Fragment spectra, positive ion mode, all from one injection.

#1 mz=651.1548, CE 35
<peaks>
x: 271.092 intensity: 100
x: 520.070 intensity: 98 ann: C19H20O17+•
x: 272.062 intensity: 96
x: 519.060 intensity: 24 ann: C19H19O17+
x: 566.132 intensity: 9
x: 434.132 intensity: 6
x: 634.295 intensity: 5
x: 476.152 intensity: 4
</peaks>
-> The ion is C29H31O17+. A better scan would help confirm this. tR 58.9 min.

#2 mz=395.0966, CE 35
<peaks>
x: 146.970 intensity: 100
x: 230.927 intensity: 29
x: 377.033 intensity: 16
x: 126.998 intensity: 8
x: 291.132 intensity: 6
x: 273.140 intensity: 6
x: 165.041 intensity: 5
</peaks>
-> The ion is C18H19O10+. A better scan would help confirm this. Much of the strong signal is not assigned to this ion. tR 59.8 min.

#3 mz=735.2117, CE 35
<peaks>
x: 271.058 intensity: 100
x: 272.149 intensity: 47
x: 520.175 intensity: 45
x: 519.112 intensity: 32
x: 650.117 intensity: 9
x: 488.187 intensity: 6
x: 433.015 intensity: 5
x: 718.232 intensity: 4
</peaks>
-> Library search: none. Candidate ion formulas, none certain: C28H40N4O17P+, score 0.13. tR 59.0 min.

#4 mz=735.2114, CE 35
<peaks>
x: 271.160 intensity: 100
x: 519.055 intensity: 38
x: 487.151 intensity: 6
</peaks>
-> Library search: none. Candidate ion formulas, none certain: C28H40N4O17P+, score 0.12. tR 59.6 min.

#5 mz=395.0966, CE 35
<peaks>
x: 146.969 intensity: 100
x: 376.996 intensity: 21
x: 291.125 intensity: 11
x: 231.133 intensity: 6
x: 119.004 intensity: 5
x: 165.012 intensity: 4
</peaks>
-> The ion is C18H19O10+. A better scan would help confirm this. Much of the strong signal is not assigned to this ion. tR 59.3 min.

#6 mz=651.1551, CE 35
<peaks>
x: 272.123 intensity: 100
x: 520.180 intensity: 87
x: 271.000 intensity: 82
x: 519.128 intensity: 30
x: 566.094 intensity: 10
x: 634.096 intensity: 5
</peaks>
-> The ion is C29H31O17+. A better scan would help confirm this. Much of the strong signal is not assigned to this ion. tR 59.5 min.

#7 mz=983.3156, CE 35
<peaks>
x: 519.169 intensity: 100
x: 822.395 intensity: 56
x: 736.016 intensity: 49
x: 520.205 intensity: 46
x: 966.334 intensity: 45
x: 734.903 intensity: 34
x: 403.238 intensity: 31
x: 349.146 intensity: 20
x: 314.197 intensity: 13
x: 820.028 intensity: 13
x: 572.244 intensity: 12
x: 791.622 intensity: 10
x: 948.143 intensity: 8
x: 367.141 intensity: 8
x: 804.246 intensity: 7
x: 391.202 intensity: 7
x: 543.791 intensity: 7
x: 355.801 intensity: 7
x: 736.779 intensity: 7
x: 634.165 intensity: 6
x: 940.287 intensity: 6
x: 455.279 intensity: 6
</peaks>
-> Tentative composition C46H56NaO22+. Much of the strong signal is not assigned to this ion. tR 59.7 min.

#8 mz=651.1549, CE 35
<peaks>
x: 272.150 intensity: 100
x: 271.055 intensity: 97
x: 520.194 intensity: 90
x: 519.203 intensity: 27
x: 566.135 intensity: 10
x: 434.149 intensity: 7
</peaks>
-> The ion is C29H31O17+. A better scan would help confirm this. Much of the strong signal is not assigned to this ion. tR 59.4 min.

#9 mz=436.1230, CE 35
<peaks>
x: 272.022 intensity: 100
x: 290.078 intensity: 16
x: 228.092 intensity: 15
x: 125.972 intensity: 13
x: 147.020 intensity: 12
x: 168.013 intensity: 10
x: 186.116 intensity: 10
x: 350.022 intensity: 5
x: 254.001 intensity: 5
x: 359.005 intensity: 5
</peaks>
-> Tentative composition C20H22NO10+. Another ion of the same compound would help confirm this. tR 59.7 min.

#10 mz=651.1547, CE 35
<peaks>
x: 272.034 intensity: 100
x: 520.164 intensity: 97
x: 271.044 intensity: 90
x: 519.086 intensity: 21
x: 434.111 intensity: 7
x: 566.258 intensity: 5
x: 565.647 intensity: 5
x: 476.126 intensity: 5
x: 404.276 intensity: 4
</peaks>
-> The ion is C29H31O17+. A better scan would help confirm this. tR 59.5 min.

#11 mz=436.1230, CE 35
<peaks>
x: 272.090 intensity: 100 ann: C12H16O7+•
x: 290.116 intensity: 19 ann: C16H18O5+•
x: 228.138 intensity: 13 ann: C15H18NO+
x: 125.925 intensity: 11
x: 146.988 intensity: 11
x: 167.912 intensity: 9
x: 186.149 intensity: 9
x: 359.060 intensity: 6
x: 350.153 intensity: 5
</peaks>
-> Tentative composition C20H22NO10+. Another ion of the same compound would help confirm this. tR 59.8 min.

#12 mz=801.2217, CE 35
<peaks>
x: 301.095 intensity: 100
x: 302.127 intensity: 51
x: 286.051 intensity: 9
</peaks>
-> The ion is C38H41O19+. A better scan would help confirm this. tR 59.2 min.

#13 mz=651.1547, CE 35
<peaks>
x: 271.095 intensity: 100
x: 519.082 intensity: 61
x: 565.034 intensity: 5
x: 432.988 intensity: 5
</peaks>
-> The ion is C29H31O17+. A better scan would help confirm this. tR 59.2 min.

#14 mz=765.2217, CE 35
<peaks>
x: 301.090 intensity: 100 ann: C11H18NaO8+
x: 549.123 intensity: 54
x: 679.081 intensity: 10
x: 258.042 intensity: 6
x: 285.907 intensity: 6
x: 463.098 intensity: 5 ann: C23H20NaO9+
x: 504.990 intensity: 5
</peaks>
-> Tentative composition C33H42NaO19+. tR 59.5 min.

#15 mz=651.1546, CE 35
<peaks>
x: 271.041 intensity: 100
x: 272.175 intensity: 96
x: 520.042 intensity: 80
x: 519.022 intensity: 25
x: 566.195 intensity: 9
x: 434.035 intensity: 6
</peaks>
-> The ion is C29H31O17+. A better scan would help confirm this. tR 58.9 min.

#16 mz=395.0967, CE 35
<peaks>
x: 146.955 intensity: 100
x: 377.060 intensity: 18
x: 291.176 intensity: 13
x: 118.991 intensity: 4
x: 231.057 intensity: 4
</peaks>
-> The ion is C18H19O10+. A better scan would help confirm this. Much of the strong signal is not assigned to this ion. tR 59.2 min.

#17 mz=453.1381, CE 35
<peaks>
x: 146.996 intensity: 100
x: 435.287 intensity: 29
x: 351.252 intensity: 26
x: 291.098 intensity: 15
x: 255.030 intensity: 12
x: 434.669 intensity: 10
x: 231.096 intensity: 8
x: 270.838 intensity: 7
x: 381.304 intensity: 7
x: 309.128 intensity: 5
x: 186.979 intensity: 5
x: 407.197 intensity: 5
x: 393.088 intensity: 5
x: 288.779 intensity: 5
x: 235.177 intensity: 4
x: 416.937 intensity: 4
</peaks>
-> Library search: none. Candidate ion formulas, none certain: C15H26N4O10P+, score 0.16. tR 59.1 min.

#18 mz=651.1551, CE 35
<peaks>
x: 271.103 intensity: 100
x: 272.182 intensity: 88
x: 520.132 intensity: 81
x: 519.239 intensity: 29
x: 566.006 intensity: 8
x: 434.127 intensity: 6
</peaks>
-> The ion is C29H31O17+. A better scan would help confirm this. tR 58.7 min.

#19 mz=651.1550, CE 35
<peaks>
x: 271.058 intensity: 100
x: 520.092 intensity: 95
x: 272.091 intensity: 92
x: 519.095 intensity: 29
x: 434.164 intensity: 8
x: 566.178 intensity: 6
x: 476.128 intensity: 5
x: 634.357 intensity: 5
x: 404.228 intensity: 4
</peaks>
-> The ion is C29H31O17+. A better scan would help confirm this. tR 58.8 min.

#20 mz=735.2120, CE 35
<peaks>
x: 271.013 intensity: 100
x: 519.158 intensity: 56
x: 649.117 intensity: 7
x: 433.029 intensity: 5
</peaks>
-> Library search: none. Candidate ion formulas, none certain: C28H40N4O17P+, score 0.18. tR 59.1 min.

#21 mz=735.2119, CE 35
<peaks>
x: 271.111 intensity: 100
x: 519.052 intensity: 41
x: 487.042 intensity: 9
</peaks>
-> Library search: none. Candidate ion formulas, none certain: C28H40N4O17P+, score 0.12. tR 59.7 min.

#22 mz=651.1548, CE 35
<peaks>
x: 271.044 intensity: 100 ann: C11H11O8+
x: 519.056 intensity: 64 ann: C26H15O12+
x: 565.040 intensity: 6
x: 433.180 intensity: 5
</peaks>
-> The ion is C29H31O17+. A better scan would help confirm this. tR 59.3 min.

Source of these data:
Listed for the study as a whole: Petroselinum crispum, blank sample
Mass spectrometer: LTQ-FT (Thermo Fisher Scientific)
Run details: cultivar: Paramount; tissue: shoot; organism: Petroselinum crispum; treatment: greenhouse grown, 34S labeled
Data set: LC-MS analysis of parsley
